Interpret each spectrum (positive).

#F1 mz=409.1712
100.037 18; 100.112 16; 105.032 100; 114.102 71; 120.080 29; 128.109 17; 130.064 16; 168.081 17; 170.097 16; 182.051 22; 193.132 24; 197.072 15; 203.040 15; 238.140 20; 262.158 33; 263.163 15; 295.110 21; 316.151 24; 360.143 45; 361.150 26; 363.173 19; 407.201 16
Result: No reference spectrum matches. No confident formula. Fragments with one fitting formula: 100.112 C6H14N+. tR 6.4 min.

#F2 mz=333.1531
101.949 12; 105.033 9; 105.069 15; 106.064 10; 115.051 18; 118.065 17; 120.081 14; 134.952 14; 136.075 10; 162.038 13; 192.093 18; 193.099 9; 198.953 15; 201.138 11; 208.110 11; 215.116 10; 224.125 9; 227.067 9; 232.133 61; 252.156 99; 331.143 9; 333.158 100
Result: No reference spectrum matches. Ranked ion formulas (unconfirmed): C16H21N4O4+, score 0.19. tR 7.2 min.

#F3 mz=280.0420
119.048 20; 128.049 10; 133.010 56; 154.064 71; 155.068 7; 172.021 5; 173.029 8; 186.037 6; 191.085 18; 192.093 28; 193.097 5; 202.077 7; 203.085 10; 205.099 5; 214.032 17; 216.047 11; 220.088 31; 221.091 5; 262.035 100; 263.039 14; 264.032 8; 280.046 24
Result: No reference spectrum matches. Ranked ion formulas (unconfirmed): C13H14NO2S2+, score 0.08. tR 7.6 min.

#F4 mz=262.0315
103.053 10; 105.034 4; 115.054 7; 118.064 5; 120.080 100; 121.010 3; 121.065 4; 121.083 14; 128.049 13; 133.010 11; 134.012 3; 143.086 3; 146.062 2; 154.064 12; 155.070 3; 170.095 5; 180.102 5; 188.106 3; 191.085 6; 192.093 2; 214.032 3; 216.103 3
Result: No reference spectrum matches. Ranked ion formulas (unconfirmed): C13H12NOS2+, score 0.18. tR 7.6 min.

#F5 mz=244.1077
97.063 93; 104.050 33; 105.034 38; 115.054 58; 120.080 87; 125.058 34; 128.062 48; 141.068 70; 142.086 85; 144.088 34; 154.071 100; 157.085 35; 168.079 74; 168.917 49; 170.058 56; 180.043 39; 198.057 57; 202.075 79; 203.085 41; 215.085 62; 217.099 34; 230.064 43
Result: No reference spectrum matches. Ranked ion formulas (unconfirmed): C13H14N3O2+, score 0.19. Neutral losses: HCN to 217.099. tR 7.8 min.

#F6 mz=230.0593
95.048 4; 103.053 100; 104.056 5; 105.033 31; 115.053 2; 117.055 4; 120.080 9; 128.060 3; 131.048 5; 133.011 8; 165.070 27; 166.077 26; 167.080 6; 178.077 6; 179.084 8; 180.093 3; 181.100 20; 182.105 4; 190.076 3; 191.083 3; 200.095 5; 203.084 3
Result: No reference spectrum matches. Ranked ion formulas (unconfirmed): C13H12NOS+, score 0.51. Top candidate: [M+H]+ of C13H11NOS. If C13H12NOS+: assigned ions: 165.070 C13H9+, 133.011 C8H5S+, 131.048 C9H7O+, 105.033 C7H5O+, 103.053 C8H7+. tR 8.0 min.

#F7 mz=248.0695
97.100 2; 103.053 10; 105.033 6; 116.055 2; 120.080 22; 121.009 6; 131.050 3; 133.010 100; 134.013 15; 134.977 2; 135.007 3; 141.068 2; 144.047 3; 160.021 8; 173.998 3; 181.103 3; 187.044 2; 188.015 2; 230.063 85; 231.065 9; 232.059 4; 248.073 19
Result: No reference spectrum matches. Ranked ion formulas (unconfirmed): C13H14NO2S+, score 0.33. tR 8.0 min.

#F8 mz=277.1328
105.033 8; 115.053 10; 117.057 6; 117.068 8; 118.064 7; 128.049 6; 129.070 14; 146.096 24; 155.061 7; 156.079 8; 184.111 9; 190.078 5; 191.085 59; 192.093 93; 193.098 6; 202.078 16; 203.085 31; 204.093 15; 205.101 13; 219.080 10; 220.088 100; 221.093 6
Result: Reads as calcium adduct ion (CaC11H25O5+). tR 8.3 min.

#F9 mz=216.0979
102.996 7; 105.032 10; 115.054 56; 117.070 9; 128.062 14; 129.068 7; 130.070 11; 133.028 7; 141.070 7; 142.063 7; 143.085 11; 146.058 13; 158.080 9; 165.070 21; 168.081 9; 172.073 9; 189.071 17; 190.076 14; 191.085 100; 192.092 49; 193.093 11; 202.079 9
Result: Tentative composition C13H14NO2+. The call may need more than this one scan. Much of the strong signal is not assigned to this ion. tR 8.4 min.

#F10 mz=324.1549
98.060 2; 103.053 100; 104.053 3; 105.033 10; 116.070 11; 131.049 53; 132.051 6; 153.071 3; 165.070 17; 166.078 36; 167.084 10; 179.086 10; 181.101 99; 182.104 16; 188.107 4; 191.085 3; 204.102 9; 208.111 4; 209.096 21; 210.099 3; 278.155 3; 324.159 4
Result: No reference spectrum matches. Ranked ion formulas (unconfirmed): C20H22NO3+, score 0.21. Fragments with one fitting formula: 116.070 C5H10NO2+. tR 8.9 min.

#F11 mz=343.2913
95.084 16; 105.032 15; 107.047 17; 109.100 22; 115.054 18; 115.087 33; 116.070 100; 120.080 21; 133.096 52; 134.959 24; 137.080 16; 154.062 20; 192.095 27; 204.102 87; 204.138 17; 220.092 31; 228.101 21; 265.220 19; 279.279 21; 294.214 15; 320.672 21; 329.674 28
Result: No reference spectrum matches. No confident formula. Fragments with one fitting formula: 116.070 C5H10NO2+, 115.087 C5H11N2O+. tR 9.1 min.

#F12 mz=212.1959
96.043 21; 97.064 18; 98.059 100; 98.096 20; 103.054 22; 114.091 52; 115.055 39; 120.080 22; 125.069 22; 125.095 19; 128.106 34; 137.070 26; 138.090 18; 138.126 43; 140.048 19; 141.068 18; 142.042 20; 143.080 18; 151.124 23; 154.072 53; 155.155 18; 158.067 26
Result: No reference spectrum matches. No confident formula. tR 9.2 min.

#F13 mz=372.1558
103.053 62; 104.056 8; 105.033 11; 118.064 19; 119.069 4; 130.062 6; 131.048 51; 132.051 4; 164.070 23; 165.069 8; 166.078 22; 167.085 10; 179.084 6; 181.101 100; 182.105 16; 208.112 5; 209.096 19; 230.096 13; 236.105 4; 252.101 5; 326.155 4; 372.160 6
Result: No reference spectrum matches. Ranked ion formulas (unconfirmed): C16H26N3O5S+, score 0.09. tR 9.5 min.

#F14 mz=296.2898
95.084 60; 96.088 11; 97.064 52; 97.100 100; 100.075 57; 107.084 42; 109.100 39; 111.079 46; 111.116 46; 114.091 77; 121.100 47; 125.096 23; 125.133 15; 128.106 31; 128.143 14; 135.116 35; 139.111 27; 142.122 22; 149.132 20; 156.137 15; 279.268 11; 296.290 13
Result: A weak lead: FA 19:1 amide, C19H37NO, [M+H]+. tR 13.3 min.
Peak assignments: 95.084 = C7H11+ | 97.064 = C6H9O+ (loss of C13H29N) | 97.100 = C7H13+ (loss of C12H25NO) | 100.075 = C5H10NO+ (loss of C14H28) | 107.084 = C8H11+ (loss of C11H27NO) | 109.100 = C8H13+ (loss of C11H25NO) | 111.079 = C7H11O+ (loss of C12H27N) | 111.116 = C8H15+ (loss of C11H23NO) | 114.091 = C6H12NO+ (loss of C13H26) | 121.100 = C9H13+ (loss of C10H25NO) | 125.096 = C8H13O+ (loss of C11H25N) | 125.133 = C9H17+ (loss of C10H21NO) | 128.106 = C7H14NO+ (loss of C12H24) | 128.143 = C8H18N+ (loss of C11H20O) | 135.116 = C10H15+ (loss of C9H23NO) | 139.111 = C9H15O+ (loss of C10H23N) | 142.122 = C8H16NO+ (loss of C11H22) | 149.132 = C11H17+ (loss of C8H21NO) | 156.137 = C9H18NO+ (loss of C10H20) | 279.268 = C19H35O+ (loss of NH3) | 296.290 = C19H38NO+ precursor

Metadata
Species: Photorhabdus or Xenorhabdus
Acquired on: impact
Preparation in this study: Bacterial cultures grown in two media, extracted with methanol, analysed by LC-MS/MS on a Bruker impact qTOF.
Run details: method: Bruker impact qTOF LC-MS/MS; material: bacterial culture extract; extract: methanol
Data set: PhotoXeno Thai screen
